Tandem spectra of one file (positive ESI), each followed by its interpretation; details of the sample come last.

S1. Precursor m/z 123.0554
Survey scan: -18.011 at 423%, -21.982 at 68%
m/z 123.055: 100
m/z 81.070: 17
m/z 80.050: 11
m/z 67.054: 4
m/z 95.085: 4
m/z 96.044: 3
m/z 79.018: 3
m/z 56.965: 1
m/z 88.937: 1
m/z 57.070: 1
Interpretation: Ion formula C6H7N2O+; adduct and structure open. Likely class: Pyridines and derivatives. Eluted at 190 s. Collision energy 40.
Peak formulas, by exact mass: 123.055: precursor | 96.044: C5H6NO+ (HCN lost) | 80.050: C5H6N+ (HNCO lost) | 79.018: C5H3O+ (CH4N2 lost) | 67.054: C5H7+ (CN2O lost)

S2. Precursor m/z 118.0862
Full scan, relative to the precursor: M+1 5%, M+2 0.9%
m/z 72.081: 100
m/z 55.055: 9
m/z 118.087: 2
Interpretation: Ion formula C5H12NO2+; adduct and structure open. Likely class: Carboxylic acids and derivatives. Eluted at 164 s. Collision energy 40.
Peak formulas, by exact mass: 118.087: precursor | 72.081: C4H10N+ (CH2O2 lost) | 55.055: C4H7+ (CH5NO2 lost)

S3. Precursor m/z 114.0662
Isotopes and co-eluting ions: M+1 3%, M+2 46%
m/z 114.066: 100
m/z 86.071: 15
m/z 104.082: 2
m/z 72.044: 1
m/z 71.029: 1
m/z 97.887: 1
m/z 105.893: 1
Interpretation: [M+H]+ of C4H7N3O; a weak lead is Creatinine, CN1CC(=O)NC1=N or something close to it. Likely class: Carboxylic acids and derivatives. Eluted at 163 s. Collision energy 40.
Candidates, with the chance of each: 26% Creatinine, CN1CC(=O)NC1=N as [M+H]+ | 7% Creatine, CN(CC(=O)O)C(=N)N as [M+H-H2O]+ | 67% other
Peak formulas, by exact mass: 114.066: precursor | 86.071: C3H8N3+ (CO lost) | 72.044: C3H6NO+ (CH2N2 lost)

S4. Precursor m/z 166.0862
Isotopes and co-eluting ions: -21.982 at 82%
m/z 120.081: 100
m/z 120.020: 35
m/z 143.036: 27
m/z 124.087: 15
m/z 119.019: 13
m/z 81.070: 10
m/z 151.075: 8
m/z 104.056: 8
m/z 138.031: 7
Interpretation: [M+H]+ of C9H11NO2; a weak lead is Phenylalanine, NC(Cc1ccccc1)C(=O)O or something close to it. Eluted at 193 s. Collision energy 40.
Candidates for C9H11NO2 [M+H]+, with the chance of each: 44% Phenylalanine, NC(Cc1ccccc1)C(=O)O | 56% other
Peak formulas, by exact mass: 120.081: C8H10N+ (CH2O2 lost) | 120.020: C7H4O2+• | 81.070: C6H9+ (C3H3NO2 lost)

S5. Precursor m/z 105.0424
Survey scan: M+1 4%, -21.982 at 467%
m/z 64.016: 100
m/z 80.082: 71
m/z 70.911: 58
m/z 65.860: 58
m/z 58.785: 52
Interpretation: Best ion formula, uncertain: C4H6N2Na+. Some main peaks are unassigned, so the spectrum may be mixed. Eluted at 149 s. Collision energy 40.

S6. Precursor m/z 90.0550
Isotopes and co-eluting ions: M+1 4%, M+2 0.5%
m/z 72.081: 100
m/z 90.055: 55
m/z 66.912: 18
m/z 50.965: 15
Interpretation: Ion formula C3H8NO2+; adduct and structure open. Some main peaks are unassigned, so the spectrum may be mixed. Eluted at 151 s. Collision energy 40.

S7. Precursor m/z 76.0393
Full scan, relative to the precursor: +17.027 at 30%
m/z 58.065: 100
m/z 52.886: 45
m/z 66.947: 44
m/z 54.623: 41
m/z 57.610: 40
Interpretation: Ion formula C2H6NO2+; adduct and structure open. A better scan would help confirm this. Some main peaks are unassigned, so the spectrum may be mixed. Eluted at 168 s. Collision energy 40.

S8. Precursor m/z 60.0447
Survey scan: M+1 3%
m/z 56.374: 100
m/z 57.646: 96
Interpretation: Best ion formula, uncertain: C2H6NO+. Possibly formed in the source. Some main peaks are unassigned, so the spectrum may be mixed. Eluted at 159 s. Collision energy 40.

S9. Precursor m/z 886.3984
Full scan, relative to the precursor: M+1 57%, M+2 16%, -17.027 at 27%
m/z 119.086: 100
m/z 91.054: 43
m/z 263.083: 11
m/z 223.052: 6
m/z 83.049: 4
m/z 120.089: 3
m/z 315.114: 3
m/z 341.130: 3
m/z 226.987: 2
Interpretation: Small ions: 119.086 C9H11+, 91.054 C7H7+. Often a marker: 91.054 (benzyl or tropylium); isomers are possible. Eluted at 170 s. Collision energy 40.

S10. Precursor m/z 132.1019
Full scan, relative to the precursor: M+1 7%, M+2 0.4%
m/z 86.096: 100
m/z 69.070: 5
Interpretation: [M+H]+ of C6H13NO2; a weak lead is Isoleucine, CCC(C)C(N)C(=O)O or something close to it. Likely class: Carboxylic acids and derivatives. Eluted at 163 s. Collision energy 40.
Candidates for C6H13NO2 [M+H]+, with the chance of each: 32% Isoleucine, CCC(C)C(N)C(=O)O | 9% Leucine, CC(C)CC(N)C(=O)O | 3% Norleucine, CCCCC(N)C(=O)O | 56% other
Peak formulas, by exact mass: 86.096: C5H12N+ (CH2O2 lost) | 69.070: C5H9+ (CH5NO2 lost)

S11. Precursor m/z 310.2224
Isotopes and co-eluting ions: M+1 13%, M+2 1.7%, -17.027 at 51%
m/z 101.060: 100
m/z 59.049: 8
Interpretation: Best ion formula, uncertain: C14H32NO6+. Eluted at 195 s. Collision energy 40.
Peak formulas, by exact mass: 101.060: C5H9O2+ | 59.049: C3H7O+

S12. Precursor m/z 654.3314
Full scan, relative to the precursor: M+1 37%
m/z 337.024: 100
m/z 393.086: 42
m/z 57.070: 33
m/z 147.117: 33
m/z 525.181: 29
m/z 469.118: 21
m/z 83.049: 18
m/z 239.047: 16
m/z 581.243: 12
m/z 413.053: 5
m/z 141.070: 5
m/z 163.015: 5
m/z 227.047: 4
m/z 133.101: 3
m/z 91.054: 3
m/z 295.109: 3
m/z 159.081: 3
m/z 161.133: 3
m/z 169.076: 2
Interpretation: Best ion formula, uncertain: C33H54NO8P2+. Eluted at 171 s. Collision energy 40.
Candidates for C33H50O8P2 [M+NH4]+, with the chance of each: 35% CC(C)(C)c1ccc(OP2(=O)OCC3(CO2)COP(=O)(Oc2ccc(C(C)(C)C)cc2C(C)(C)C)OC3)c(C(C)(C)C)c1 | 65% other
Peak formulas, by exact mass: 581.243: C29H43O8P2+ (C4H11N lost) | 525.181: C25H35O8P2+ | 469.118: C21H27O8P2+ | 393.086: C15H23O8P2+ | 337.024: C11H15O8P2+ | 239.047: C11H12O4P+ | 227.047: C10H12O4P+ | 163.015: C5H8O4P+ | 147.117: C11H15+ | 141.070: C11H9+ | 83.049: C5H7O+ | 57.070: C4H9+

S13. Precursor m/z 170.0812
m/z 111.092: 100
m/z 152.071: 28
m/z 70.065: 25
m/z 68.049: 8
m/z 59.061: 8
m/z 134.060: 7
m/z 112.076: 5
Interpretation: C8H12NO3+; most likely C8H11NO3 as [M+H]+. No structure assigned. Some main peaks are unassigned, so the spectrum may be mixed. The spectrum may be mixed. Eluted at 142 s. Collision energy 40.

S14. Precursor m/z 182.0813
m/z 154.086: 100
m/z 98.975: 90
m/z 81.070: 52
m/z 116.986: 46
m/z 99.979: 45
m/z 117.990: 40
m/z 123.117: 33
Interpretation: Best ion formula, uncertain: C9H12NO3+. Some main peaks are unassigned, so the spectrum may be mixed. The spectrum may be mixed. Eluted at 180 s. Collision energy 40.

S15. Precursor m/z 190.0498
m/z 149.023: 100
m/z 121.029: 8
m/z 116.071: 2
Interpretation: Ion formula C10H8NO3+; adduct and structure open. A better scan would help confirm this. Eluted at 186 s. Collision energy 40.
Peak formulas, by exact mass: 149.023: C8H5O3+ (C2H3N lost) | 121.029: C7H5O2+ (C3H3NO lost)

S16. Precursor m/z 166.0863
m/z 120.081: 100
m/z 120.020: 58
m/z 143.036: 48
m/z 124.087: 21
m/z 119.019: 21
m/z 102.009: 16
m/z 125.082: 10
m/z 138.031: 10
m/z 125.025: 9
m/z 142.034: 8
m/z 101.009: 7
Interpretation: [M+H]+ of C9H11NO2; best candidate, uncertain: Phenylalanine, NC(Cc1ccccc1)C(=O)O. This spectrum alone may not be enough to confirm it. The spectrum may be mixed. Eluted at 144 s. Collision energy 40.
Candidates for C9H11NO2 [M+H]+, with the chance of each: 56% Phenylalanine, NC(Cc1ccccc1)C(=O)O | 3% phenyl-Alanine, CC(Nc1ccccc1)C(=O)O | 41% other
Peak formulas, by exact mass: 120.081: C8H10N+ (CH2O2 lost) | 120.020: C7H4O2+•

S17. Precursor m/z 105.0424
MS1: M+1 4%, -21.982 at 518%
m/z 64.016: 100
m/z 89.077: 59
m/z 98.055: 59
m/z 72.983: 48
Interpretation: Best ion formula, uncertain: C4H6N2Na+. Some main peaks are unassigned, so the spectrum may be mixed. Eluted at 161 s. Collision energy 40.

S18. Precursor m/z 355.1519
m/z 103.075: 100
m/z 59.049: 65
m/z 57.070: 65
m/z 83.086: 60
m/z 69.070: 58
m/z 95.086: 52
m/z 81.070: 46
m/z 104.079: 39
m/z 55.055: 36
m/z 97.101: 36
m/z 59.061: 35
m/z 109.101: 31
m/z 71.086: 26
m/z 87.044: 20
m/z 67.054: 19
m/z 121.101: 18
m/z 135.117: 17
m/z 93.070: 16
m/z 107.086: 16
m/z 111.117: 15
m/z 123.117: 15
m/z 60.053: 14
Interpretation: Small ions: 135.117 C10H15+, 123.117 C9H15+, 121.101 C9H13+, 111.117 C8H15+, 109.101 C8H13+, 107.086 C8H11+, 103.075 C5H11O2+, 97.101 C7H13+, 95.086 C7H11+, 93.070 C7H9+, 87.044 C4H7O2+, 83.086 C6H11+, 81.070 C6H9+, 71.086 C5H11+, 69.070 C5H9+, 67.054 C5H7+, 59.061 C2H7N2+, 59.049 C3H7O+, 57.070 C4H9+, 55.055 C4H7+. Candidate ion formulas, none certain: C17H19N6O3+, score 0.10. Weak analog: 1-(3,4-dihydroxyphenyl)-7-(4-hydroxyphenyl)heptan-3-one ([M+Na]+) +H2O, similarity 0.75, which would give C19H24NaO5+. The spectrum may be mixed. Eluted at 183 s. Collision energy 40.

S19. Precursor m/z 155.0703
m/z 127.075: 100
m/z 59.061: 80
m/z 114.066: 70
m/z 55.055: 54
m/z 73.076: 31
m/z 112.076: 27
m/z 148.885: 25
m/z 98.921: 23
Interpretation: Best ion formula, uncertain: C8H11O3+. A better scan would help confirm this. The spectrum may be mixed. Eluted at 145 s. Collision energy 40.

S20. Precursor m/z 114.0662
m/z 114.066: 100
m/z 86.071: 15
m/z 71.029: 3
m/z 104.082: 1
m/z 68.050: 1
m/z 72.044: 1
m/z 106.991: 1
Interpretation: [M+H]+ of C4H7N3O; best candidate, uncertain: Creatinine, CN1CC(=O)NC1=N. Eluted at 188 s. Collision energy 40.
Candidates, with the chance of each: 64% Creatinine, CN1CC(=O)NC1=N as [M+H]+ | 3% Creatine, CN(CC(=O)O)C(=N)N as [M+H-H2O]+ | 33% other
Peak formulas, by exact mass: 114.066: precursor | 86.071: C3H8N3+ (CO lost) | 72.044: C3H6NO+ (CH2N2 lost)

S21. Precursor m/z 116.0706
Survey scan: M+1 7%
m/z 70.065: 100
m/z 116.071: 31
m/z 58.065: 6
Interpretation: [M+H]+ of C5H9NO2; probably Proline, O=C(O)C1CCCN1 or a near isomer. Likely class: Carboxylic acids and derivatives. Eluted at 165 s. Collision energy 40.
Candidates for C5H9NO2 [M+H]+, with the chance of each: 49% Proline, O=C(O)C1CCCN1 | 51% other
Peak formulas, by exact mass: 116.071: precursor | 70.065: C4H8N+ (CH2O2 lost) | 58.065: C3H8N+ (C2H2O2 lost)

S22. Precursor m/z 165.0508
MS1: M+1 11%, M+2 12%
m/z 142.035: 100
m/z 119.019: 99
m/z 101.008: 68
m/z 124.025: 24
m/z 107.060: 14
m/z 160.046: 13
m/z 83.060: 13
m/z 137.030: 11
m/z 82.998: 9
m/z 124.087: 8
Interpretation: Reads as magnesium adduct ion (MgC6H9N2O2+). Eluted at 146 s. Collision energy 40.

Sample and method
Organism or sample type: Mus musculus
MS platform: Thermo Q Exactive Plus Orbitrap
Study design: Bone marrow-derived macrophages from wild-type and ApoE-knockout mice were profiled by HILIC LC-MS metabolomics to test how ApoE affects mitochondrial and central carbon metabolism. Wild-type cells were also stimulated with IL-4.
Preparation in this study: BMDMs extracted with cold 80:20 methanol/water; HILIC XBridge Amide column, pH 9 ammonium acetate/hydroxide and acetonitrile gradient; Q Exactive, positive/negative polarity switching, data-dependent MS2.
Genotype: ApoE knockout
Treatment: untreated
Material: bone marrow-derived macrophages
This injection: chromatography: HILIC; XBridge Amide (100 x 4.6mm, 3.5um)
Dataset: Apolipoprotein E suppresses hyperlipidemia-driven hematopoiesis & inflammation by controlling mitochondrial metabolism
